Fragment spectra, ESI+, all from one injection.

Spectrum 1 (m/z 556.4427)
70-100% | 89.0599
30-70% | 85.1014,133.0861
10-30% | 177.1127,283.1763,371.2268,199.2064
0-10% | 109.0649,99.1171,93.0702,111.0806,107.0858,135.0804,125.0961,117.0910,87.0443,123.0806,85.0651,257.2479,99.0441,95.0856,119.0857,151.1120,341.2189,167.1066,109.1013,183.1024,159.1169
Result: Assigned ions: 177.1127 C8H17O4+, 89.0599 C4H9O2+, 85.1014 C6H13+. [M+NH4]+ of C28H58O9; a weak lead is Octaethylene glycol monododecyl ether, CCCCCCCCCCCCOCCOCCOCCOCCOCCOCCOCCOCCO or something close to it. Class: Organooxygen compounds. Confidence 0.52. Elutes at 10.8 min.
Possible structures for C28H58O9 [M+NH4]+ (probability): 0.30 CCCCCCCCCCOCC(C)OCC(C)OCCOCCOCCOCCOCCOCCO; 0.12 Octaethylene glycol monododecyl ether, CCCCCCCCCCCCOCCOCCOCCOCCOCCOCCOCCOCCO; 0.58 other

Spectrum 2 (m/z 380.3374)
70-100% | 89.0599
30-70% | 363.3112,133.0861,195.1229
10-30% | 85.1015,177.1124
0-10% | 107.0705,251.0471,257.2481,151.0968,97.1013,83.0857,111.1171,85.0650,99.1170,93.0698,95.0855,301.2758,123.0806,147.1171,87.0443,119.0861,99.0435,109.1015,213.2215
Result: Losses from the precursor: NH3 to 363.3112. Peaks explained: 363.3112 C20H43O5+, 195.1229 C8H19O5+, 107.0705 C4H11O3+, 85.1015 C6H13+. Likely 3,6,9,12-Tetraoxatetracosan-1-ol, CCCCCCCCCCCCOCCOCCOCCOCCO or a close isomer (C20H42O5, [M+NH4]+). Class: Organooxygen compounds. Confidence 0.83. Elutes at 11.0 min.
Possible structures for C20H42O5 [M+NH4]+ (probability): 0.83 3,6,9,12-Tetraoxatetracosan-1-ol, CCCCCCCCCCCCOCCOCCOCCOCCO; 0.06 2-[2-[2-[2-(3-methylundecoxy)ethoxy]ethoxy]ethoxy]ethanol, CCCCCCCCC(C)CCOCCOCCOCCOCCO; 0.11 other

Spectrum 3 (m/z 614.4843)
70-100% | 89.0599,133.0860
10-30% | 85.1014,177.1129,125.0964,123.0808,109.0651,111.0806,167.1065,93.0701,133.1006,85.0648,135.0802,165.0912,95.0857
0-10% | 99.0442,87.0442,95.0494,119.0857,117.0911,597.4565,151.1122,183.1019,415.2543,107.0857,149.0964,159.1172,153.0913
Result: Ion formula probably C31H68NO10+. Confidence 0.57. Elutes at 11.0 min.
Possible structures for C31H64O10 [M+NH4]+ (probability): 0.13 CCCCCCCCCCCCCOCCOCCOCCOCCOCCOCCOCCOCCOCCO; 0.87 other

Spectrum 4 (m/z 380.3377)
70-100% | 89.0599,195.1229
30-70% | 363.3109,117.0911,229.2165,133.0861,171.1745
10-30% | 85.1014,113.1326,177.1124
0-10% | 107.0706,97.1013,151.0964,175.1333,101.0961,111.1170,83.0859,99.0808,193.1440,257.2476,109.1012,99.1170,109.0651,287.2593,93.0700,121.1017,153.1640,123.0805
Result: Losses from the precursor: NH3 to 363.3109. Likely 3,6,9,12-Tetraoxatetracosan-1-ol, CCCCCCCCCCCCOCCOCCOCCOCCO or a close isomer (C20H42O5, [M+NH4]+). Class: Organooxygen compounds. Confidence 0.78. Elutes at 10.9 min.
Possible structures for C20H42O5 [M+NH4]+ (probability): 0.42 3,6,9,12-Tetraoxatetracosan-1-ol, CCCCCCCCCCCCOCCOCCOCCOCCO; 0.05 CCCCCCCCOCC(C)OCC(C)OCC(C)OCC(C)O; 0.53 other

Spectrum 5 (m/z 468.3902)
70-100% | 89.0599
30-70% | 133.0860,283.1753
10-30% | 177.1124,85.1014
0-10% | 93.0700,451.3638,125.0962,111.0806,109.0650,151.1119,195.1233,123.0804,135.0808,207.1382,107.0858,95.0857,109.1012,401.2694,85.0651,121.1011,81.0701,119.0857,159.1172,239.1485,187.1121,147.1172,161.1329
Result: Main product ions: 451.3638 C24H51O7+, 283.1753 C12H27O7+, 93.0700 C7H9+, 85.1014 C6H13+. C24H54NO7+; most likely C24H50O7 as [M+NH4]+. No structure assigned. Class: Organooxygen compounds. Confidence 0.79. Elutes at 10.8 min.
Possible structures for C24H50O7 [M+NH4]+ (probability): 0.38 Hexaethylene glycol monododecyl ether, CCCCCCCCCCCCOCCOCCOCCOCCOCCOCCO; 0.05 CCCCCCCCCCC(C)OCCOCCOCCOCCOCCOCCO (in silico); 0.57 other

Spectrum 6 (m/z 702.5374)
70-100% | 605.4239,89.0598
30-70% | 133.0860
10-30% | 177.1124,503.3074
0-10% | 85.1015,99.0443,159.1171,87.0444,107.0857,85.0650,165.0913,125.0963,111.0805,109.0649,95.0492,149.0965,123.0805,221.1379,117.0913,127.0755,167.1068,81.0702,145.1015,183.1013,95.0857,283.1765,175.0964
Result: Ion formula probably C35H76NO12+. This scan alone may not settle the call. Confidence 0.72. Elutes at 11.0 min.
Possible structures for C35H72O12 [M+NH4]+ (probability): 0.10 CCCCCCCCCCCCCOCCOCCOCCOCCOCCOCCOCCOCCOCCOCCOCCO; 0.03 CC(C)CCCCCCCCCCOCCOCCOCCOCCOCCOCCOCCOCCOCCOCCOCCO; 0.87 other

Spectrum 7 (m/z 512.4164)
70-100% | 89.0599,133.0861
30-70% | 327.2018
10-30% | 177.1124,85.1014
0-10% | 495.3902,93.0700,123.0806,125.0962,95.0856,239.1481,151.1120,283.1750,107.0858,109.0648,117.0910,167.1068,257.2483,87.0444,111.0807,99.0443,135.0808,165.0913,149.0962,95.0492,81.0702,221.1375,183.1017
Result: [M+NH4]+ of C26H54O8; a weak lead is Dodecylheptaglycol, CCCCCCCCCCCCOCCOCCOCCOCCOCCOCCOCCO or something close to it. Class: Organooxygen compounds. Confidence 0.67. Elutes at 10.8 min.
Possible structures for C26H54O8 [M+NH4]+ (probability): 0.67 Dodecylheptaglycol, CCCCCCCCCCCCOCCOCCOCCOCCOCCOCCOCCO; 0.33 other

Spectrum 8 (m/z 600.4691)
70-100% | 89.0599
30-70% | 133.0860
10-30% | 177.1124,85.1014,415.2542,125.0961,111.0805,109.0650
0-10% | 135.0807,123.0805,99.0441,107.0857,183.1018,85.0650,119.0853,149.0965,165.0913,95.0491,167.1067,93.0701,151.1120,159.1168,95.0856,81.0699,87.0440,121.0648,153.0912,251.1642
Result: Likely Polidocanol, CCCCCCCCCCCCOCCOCCOCCOCCOCCOCCOCCOCCOCCO or a close isomer (C30H62O10, [M+NH4]+). Confidence 0.87. Elutes at 10.8 min.
Possible structures for C30H62O10 [M+NH4]+ (probability): 0.26 Polidocanol, CCCCCCCCCCCCOCCOCCOCCOCCOCCOCCOCCOCCOCCO; 0.74 other

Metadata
Acquired on: Q Exactive
Sample: run type: blank
Dataset: DOM - Patagonia Fjord
Tags: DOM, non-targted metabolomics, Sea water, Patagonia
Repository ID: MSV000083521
